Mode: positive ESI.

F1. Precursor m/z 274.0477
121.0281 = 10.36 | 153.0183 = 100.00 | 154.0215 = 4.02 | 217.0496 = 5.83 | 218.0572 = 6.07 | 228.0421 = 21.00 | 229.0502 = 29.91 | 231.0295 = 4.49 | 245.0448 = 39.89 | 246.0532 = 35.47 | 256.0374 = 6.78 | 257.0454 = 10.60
Likely metal adduct ion.

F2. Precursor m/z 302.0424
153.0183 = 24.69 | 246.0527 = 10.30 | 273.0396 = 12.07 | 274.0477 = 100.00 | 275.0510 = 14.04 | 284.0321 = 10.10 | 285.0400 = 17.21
Precursor loses H2O to 284.0321. Candidate ion formulas, none certain: C10H12N3O6S+ (84% of fragment height); C11H13NO7P+ (84% of fragment height); C13H8N3O6+ (87% of fragment height). Top candidate: [M+H]+ of C10H11N3O6S. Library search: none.

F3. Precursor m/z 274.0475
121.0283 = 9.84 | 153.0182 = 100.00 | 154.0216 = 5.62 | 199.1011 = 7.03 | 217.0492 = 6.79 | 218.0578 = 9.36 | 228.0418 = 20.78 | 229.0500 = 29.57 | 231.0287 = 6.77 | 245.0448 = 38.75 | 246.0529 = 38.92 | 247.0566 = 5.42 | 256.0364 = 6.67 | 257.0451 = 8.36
Likely metal adduct ion.

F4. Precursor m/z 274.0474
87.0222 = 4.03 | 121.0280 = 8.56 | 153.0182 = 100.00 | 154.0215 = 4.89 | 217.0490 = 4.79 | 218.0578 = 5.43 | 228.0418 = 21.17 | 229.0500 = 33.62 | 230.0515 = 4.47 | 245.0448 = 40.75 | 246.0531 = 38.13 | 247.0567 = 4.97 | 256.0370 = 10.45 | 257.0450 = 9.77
Likely metal adduct ion.

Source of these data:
Acquired on: LTQ Orbitrap
Run type: standard
Material: polyphenol standard compound
Extract: 75% methanol with 0.1% formic acid
Data set: MSn study of polyphenol standards
